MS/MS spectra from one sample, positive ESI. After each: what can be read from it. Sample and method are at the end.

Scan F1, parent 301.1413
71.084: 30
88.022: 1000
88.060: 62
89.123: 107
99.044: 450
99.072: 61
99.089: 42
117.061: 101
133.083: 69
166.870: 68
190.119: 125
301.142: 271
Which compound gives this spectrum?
Ion formula probably C16H22NaO4+. This scan alone may not settle the call. Some main peaks are unassigned, so the spectrum may be mixed. RT 21.5 min.

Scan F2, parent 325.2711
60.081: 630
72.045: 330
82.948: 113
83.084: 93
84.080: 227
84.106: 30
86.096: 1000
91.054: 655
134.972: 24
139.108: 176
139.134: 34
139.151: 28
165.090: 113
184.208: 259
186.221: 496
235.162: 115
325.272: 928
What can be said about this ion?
Fragments with one fitting formula: 91.054 C7H7+, 86.096 C5H12N+, 60.081 C3H10N+. RT 21.7 min.

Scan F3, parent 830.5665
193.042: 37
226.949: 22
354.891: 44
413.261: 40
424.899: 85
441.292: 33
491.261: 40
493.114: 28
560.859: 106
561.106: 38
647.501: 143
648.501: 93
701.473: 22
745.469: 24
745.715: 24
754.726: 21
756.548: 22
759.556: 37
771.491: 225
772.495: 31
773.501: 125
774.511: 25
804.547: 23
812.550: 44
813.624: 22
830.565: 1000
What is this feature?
Losses from the precursor: C3H9N to 771.491. A weak lead: PC O-38:6;O, C46H82NO8P, [M+Na]+. (p = 0.57). RT 21.7 min.

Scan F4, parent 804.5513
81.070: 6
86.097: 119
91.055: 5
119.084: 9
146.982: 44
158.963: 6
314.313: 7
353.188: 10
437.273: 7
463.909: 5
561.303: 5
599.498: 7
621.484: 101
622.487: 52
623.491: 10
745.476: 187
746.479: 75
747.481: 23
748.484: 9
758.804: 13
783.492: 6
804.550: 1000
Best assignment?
Losses from the precursor: C3H9N to 745.476. Ion formula probably C44H80NNaO8P+. Class: Glycerophospholipids. This scan alone may not settle the call. (p = 0.82). RT 21.5 min.

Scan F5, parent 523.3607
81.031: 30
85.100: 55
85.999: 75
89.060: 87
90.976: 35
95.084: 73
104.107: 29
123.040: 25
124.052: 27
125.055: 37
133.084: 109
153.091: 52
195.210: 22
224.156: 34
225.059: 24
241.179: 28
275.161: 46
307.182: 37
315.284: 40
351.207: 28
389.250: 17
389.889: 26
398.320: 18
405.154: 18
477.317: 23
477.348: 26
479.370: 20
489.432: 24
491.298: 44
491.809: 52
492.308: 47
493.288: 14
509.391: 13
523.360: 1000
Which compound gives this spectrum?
Losses from the precursor: CO2 to 479.370, C2H6O to 477.317. Ion formula probably C30H51O7+. This scan alone may not settle the call. RT 21.4 min.

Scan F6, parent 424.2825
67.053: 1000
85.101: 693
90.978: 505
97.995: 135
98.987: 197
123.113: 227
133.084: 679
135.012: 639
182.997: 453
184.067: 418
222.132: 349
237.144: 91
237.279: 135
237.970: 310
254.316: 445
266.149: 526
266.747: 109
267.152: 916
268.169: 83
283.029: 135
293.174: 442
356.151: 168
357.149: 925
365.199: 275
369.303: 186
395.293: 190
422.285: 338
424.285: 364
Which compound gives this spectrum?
Fragments with one fitting formula: 85.101 C6H13+, 67.053 C5H7+. RT 21.5 min.

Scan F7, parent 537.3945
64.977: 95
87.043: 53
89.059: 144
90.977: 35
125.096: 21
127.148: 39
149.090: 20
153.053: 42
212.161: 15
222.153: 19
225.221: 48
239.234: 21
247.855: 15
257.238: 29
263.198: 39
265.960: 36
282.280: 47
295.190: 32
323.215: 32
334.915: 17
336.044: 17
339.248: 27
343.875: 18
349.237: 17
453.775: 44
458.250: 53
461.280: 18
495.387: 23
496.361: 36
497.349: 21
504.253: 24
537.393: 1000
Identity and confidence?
Losses from the precursor: C2H2O to 495.387. Fragments with one fitting formula: 127.148 C9H19+, 89.059 C4H9O2+. RT 21.5 min.

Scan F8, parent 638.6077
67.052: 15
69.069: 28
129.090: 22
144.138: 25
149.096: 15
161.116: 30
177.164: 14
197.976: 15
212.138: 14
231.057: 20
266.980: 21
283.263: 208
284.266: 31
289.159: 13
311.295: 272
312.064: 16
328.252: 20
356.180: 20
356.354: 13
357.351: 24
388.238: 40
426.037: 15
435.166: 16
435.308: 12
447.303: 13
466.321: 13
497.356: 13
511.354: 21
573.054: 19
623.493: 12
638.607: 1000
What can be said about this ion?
Ion formula probably C40H80NO4+. (p = 0.81). RT 21.7 min.

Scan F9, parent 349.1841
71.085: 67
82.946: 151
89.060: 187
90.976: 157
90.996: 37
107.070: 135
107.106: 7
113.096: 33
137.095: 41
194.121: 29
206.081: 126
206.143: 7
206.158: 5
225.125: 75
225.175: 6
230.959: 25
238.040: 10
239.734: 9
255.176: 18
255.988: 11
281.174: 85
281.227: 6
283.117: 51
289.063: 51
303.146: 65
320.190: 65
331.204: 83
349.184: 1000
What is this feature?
Fragments with one fitting formula: 107.070 C4H11O3+, 89.060 C4H9O2+, 71.085 C5H11+. RT 21.4 min.

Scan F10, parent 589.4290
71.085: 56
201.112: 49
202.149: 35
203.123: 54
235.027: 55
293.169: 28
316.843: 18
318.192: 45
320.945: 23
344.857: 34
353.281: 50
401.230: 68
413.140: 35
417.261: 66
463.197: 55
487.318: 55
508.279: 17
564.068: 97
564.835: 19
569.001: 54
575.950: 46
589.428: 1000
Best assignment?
Ion formula probably C30H62NaO9+. Another ion of the same compound would help confirm this. RT 21.6 min.

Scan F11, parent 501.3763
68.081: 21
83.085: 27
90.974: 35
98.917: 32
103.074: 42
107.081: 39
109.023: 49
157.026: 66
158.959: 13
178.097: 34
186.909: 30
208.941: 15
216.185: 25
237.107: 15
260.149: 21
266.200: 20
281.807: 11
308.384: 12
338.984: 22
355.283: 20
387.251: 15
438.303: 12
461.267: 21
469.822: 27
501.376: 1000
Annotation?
Fragments with one fitting formula: 107.081 C3H11N2O2+, 83.085 C6H11+. RT 21.5 min.

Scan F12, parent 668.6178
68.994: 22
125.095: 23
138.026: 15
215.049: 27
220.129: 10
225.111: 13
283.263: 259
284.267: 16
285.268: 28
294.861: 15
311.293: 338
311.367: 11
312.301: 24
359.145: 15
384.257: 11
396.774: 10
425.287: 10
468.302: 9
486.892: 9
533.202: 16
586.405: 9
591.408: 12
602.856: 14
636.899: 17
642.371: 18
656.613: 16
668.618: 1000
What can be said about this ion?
Ion formula probably C41H82NO5+. (p = 0.81). RT 21.7 min.

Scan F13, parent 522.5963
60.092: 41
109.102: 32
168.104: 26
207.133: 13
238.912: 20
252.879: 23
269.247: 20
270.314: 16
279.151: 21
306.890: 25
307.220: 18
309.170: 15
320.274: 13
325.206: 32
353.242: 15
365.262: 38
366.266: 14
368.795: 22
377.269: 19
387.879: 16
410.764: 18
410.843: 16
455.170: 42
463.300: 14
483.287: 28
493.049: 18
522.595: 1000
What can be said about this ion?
Ion formula probably C36H76N+. RT 21.6 min.

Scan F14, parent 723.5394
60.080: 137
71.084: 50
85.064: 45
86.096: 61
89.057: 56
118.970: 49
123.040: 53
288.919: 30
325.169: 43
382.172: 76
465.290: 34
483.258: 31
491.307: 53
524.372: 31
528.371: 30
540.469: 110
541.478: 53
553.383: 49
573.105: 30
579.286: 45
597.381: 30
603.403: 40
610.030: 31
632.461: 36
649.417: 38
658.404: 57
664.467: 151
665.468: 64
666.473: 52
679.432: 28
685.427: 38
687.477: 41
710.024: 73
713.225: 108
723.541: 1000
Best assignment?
Losses from the precursor: C3H9N to 664.467. A weak lead: SM 34:2;O2, C39H77N2O6P, [M+Na]+. RT 21.7 min.

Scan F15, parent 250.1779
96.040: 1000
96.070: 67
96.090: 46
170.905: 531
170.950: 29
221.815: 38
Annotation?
Ion formula probably C13H25NNaO2+. Another ion of the same compound would help confirm this. Some main peaks are unassigned, so the spectrum may be mixed. RT 21.5 min.

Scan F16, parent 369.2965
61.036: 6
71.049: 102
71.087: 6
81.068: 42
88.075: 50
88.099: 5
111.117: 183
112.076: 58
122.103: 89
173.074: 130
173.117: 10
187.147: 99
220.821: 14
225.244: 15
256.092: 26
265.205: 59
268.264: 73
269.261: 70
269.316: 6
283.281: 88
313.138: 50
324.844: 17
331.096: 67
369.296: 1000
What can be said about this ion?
Fragments with one fitting formula: 112.076 C6H10NO+, 111.117 C8H15+, 88.075 C4H10NO+. RT 21.4 min.

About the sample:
Species: Homo sapiens
Instrument: 6540 Q-TOF LC/MS
Material: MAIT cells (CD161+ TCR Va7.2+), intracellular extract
Time: 16 h
Treatment: anti-CD3/CD28 antibodies
Dataset: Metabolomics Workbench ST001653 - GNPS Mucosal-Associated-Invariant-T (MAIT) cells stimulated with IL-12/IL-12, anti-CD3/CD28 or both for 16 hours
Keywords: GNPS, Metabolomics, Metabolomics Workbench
